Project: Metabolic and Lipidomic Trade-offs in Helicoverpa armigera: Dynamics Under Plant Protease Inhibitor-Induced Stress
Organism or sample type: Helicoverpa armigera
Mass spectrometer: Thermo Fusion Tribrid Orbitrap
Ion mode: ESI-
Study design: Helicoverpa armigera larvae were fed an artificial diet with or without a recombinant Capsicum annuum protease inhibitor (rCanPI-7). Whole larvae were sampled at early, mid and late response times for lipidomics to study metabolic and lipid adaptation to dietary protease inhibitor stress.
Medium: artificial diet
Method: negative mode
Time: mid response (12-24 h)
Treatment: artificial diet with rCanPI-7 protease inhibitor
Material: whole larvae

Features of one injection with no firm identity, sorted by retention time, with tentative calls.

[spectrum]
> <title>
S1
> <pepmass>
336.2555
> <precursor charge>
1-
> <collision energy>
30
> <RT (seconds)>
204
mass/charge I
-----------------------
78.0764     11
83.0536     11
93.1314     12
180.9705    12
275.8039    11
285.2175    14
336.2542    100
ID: Ion formula probably C20H34NO3-. A better scan would help confirm this.

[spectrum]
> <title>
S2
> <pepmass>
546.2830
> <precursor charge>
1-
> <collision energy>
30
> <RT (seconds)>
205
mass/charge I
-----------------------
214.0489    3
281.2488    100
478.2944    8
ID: A weak lead: LPE 18:1, C23H46NO7P, [M-H+HCOONa]-. Another ion of the same compound would help confirm this. (p = 0.52).
Peaks:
- 281.2488 = C18H33O2-

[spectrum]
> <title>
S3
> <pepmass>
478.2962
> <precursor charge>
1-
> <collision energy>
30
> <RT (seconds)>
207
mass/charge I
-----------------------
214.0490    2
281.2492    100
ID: A weak lead: LPE 18:1, C23H46NO7P, [M-H]-. (p = 0.56).
Peaks:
- 281.2492 = C18H33O2-

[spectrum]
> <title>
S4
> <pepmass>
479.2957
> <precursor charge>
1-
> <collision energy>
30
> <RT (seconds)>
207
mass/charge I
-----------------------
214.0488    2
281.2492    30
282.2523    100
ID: Ion formula C23H45NO7P-; adduct and structure open. The selected precursor is its M+1 isotope peak.

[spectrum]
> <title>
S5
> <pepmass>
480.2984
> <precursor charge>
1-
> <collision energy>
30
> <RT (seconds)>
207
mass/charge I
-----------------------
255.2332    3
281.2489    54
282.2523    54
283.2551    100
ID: Likely the lipid LPE 18:1 (C23H46NO7P, [M-H]-). The selected precursor is its M+2 isotope peak. (p = 0.89)

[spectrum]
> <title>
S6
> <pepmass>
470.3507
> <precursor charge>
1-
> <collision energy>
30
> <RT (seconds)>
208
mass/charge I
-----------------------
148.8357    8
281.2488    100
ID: Ion formula probably C26H48NO6-. A better scan would help confirm this. (p = 0.78).
Peaks:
- 281.2488 = C18H33O2-

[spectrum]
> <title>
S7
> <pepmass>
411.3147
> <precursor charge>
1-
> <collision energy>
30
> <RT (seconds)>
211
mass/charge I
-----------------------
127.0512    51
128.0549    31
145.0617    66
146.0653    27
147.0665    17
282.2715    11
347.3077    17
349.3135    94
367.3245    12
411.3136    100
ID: Ion formula probably C23H41N2O4-. The selected precursor is its M+2 isotope peak.

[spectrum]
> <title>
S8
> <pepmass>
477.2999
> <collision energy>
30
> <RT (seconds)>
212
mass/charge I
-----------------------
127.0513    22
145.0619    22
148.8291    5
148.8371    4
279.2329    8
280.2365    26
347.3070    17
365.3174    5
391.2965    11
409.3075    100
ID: No annotation.

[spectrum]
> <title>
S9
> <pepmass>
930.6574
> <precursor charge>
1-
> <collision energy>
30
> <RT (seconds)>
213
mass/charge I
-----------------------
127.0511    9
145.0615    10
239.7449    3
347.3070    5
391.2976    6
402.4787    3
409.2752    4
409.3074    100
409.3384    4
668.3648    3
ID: No confident match or formula.

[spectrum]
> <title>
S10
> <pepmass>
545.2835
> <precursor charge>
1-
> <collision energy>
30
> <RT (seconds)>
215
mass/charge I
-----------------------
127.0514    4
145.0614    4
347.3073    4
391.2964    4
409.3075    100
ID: No annotation.

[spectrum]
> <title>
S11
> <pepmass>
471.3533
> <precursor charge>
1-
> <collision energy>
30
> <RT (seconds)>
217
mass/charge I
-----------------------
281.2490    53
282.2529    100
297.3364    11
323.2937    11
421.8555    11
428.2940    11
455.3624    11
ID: Ion formula probably C26H48NO6-. The selected precursor is its M+1 isotope peak.

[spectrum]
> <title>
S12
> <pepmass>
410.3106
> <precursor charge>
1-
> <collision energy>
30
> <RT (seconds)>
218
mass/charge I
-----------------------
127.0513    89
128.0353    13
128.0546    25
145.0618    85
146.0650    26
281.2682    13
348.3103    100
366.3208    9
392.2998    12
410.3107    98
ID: Ion formula C23H41N2O4-; adduct and structure open. Class: Carboxylic acids and derivatives. The selected precursor is its M+1 isotope peak. (p = 0.96)

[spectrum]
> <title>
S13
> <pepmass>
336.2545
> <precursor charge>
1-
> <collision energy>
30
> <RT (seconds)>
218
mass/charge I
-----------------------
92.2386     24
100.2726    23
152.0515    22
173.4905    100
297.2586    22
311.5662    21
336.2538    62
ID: Ion formula probably C20H34NO3-. A better scan would help confirm this. Some main peaks are unassigned, so the spectrum may be mixed.

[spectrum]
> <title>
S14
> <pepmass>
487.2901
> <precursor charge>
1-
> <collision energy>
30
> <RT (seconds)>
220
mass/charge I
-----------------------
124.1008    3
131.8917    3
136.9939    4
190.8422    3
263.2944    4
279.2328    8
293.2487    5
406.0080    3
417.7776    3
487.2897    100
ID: Ion formula probably C25H43O9-. A better scan would help confirm this.

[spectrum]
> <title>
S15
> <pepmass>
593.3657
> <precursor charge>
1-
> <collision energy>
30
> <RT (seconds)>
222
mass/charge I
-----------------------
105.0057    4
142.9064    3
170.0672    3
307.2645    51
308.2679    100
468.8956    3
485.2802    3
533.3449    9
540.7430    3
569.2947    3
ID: Ion formula C29H55NO9P-; adduct and structure open. The selected precursor is its M+1 isotope peak.

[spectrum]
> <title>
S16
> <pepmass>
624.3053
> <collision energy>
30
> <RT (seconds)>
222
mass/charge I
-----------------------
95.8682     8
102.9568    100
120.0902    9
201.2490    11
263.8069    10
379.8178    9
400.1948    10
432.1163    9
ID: Ion formula probably C27H53ClNNaO9P-. Another ion of the same compound would help confirm this. (p = 0.50).
Peaks:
- 432.1163 = C13H29ClNNaO9P-

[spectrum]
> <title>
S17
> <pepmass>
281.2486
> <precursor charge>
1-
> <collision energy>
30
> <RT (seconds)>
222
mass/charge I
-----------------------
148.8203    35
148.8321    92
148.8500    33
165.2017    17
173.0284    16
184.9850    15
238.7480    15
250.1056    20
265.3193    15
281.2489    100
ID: Ion formula C18H33O2-; adduct and structure open. Possibly formed in the source. Some main peaks are unassigned, so the spectrum may be mixed.

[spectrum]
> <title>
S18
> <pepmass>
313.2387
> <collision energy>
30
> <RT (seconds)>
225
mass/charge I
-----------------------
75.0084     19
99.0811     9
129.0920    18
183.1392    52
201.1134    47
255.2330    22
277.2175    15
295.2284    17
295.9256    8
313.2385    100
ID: Likely the lipid FA 18:1;O2 (C18H34O4, [M-H]-). (p = 0.77).
Peaks:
- 75.0084 = C2H3O3-
- 99.0811 = C6H11O-
- 129.0920 = C7H13O2-
- 183.1392 = C11H19O2-
- 201.1134 = C10H17O4-
- 255.2330 = C16H31O2- (C2H2O2 lost)
- 277.2175 = C18H29O2- (2 H2O lost)
- 295.2284 = C18H31O3- (H2O lost)
- 313.2385 = C18H33O4- (precursor)

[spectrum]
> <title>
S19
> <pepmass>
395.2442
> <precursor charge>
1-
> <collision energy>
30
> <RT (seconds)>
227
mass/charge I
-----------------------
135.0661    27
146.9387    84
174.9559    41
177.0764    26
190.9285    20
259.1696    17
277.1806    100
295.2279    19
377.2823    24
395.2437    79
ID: [M-H]- of C22H36O6; best candidate, uncertain: CC(C)(C)c1cc(CCC(=O)OCC(CO)(CO)CO)cc(C(C)(C)C)c1O.

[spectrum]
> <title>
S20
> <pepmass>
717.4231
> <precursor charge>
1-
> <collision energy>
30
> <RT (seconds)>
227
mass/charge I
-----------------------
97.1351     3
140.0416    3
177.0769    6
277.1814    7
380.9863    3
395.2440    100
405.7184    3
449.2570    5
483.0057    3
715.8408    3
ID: Tentative formulas, best first: C40H61O11-, score 0.74. Assuming C40H61O11-: fragment formulas: 449.2570 C25H37O7-, 395.2440 C22H35O6-, 277.1814 C17H25O3-, 177.0769 C7H13O5-.

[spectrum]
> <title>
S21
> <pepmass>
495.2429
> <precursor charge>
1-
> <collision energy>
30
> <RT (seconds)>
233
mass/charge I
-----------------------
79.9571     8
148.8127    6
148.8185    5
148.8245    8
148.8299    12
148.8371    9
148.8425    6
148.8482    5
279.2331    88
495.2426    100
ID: Tentative formulas, best first: C26H39O7S-, score 0.17.

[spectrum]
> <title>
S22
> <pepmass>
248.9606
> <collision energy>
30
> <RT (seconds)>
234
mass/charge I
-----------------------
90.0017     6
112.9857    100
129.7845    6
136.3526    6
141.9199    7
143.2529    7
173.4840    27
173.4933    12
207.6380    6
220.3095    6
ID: Ion formula probably C10H2O6P-. Possibly formed in the source. Some main peaks are unassigned, so the spectrum may be mixed.

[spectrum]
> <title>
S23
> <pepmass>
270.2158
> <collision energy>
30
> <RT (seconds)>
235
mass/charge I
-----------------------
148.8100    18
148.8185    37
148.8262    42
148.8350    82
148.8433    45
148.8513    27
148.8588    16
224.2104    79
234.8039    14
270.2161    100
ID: Ion formula probably C16H29O3-. The selected precursor is its M+1 isotope peak.

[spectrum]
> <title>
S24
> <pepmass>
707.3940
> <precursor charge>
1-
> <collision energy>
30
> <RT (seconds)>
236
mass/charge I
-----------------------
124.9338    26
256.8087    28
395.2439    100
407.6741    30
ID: Ion formula probably C41H51N6O5-. (p = 0.54).
Peaks:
- 395.2439 = C23H31N4O2-
Ranked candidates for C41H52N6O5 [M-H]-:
- Palinavir, CC(C)C(NC(=O)c1ccc2ccccc2n1)C(=O)NC(Cc1ccccc1)C(O)CN1CCC(OCc2ccncc2)CC1C(=O)NC(C)(C)C (0.36)
- something else (0.64)

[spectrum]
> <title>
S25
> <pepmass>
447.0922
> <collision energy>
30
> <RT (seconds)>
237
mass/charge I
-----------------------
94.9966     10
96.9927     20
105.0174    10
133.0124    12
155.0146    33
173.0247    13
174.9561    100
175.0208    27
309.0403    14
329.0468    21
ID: Reads as inorganic or metal-containing ion. A better scan would help confirm this. (p = 0.78)

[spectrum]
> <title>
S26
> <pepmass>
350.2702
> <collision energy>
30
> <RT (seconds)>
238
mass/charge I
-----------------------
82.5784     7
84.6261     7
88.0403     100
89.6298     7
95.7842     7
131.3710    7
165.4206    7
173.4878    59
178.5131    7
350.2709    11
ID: Likely the lipid FA 18:2 amide of alanine (C21H37NO3, [M-H]-). A better scan would help confirm this. (p = 0.76).
Peaks:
- 88.0403 = C3H6NO2-
- 350.2709 = C21H36NO3- (precursor)

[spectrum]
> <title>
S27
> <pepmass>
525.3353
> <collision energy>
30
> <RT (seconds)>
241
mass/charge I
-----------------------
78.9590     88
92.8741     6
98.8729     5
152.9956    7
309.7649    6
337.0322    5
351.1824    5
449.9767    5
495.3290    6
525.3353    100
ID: Tentative formulas, best first: C29H50O6P-, score 0.87. Top candidate: [M-H]- of C29H51O6P. Assuming C29H50O6P-: main product ions: 152.9956 C3H6O5P-, 78.9590 O3P-.

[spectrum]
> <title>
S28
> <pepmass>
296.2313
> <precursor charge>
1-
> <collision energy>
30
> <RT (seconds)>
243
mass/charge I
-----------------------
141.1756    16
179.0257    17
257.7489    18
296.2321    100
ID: Ion formula C18H31O3-; adduct and structure open. The selected precursor is its M+1 isotope peak.

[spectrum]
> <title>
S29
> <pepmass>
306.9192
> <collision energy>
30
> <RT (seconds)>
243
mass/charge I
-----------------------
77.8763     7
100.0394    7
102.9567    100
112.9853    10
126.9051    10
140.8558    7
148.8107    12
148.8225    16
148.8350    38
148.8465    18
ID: Reads as inorganic or metal-containing ion. (p = 0.80)

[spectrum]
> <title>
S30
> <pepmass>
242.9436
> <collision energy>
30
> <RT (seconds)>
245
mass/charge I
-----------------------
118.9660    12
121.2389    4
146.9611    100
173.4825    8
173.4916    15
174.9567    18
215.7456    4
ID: Reads as inorganic or metal-containing ion. A better scan would help confirm this. (p = 0.78)

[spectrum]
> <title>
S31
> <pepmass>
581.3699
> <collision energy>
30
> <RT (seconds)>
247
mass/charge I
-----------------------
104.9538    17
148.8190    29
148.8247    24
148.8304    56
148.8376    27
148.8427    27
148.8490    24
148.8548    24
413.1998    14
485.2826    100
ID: Ion formula probably C28H55NO9P-. The selected precursor is its M+1 isotope peak.

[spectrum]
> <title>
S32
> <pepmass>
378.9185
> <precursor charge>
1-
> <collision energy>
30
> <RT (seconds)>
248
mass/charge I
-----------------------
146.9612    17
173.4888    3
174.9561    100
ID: Reads as inorganic or metal-containing ion. A better scan would help confirm this. (p = 0.78)

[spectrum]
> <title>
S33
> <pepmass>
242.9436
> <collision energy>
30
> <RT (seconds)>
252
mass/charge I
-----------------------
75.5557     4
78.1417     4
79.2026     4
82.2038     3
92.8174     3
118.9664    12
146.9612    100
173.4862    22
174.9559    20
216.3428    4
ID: Reads as inorganic or metal-containing ion. A better scan would help confirm this. (p = 0.78)

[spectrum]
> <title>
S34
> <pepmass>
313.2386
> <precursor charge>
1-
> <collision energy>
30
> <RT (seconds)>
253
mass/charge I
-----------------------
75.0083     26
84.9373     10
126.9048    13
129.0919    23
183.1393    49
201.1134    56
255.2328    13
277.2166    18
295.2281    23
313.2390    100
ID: Likely the lipid FA 18:1;O2 (C18H34O4, [M-H]-). (p = 0.75).
Peaks:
- 75.0083 = C2H3O3-
- 129.0919 = C7H13O2-
- 183.1393 = C11H19O2-
- 201.1134 = C10H17O4-
- 255.2328 = C16H31O2- (C2H2O2 lost)
- 277.2166 = C18H29O2- (2 H2O lost)
- 295.2281 = C18H31O3- (H2O lost)
- 313.2390 = C18H33O4- (precursor)
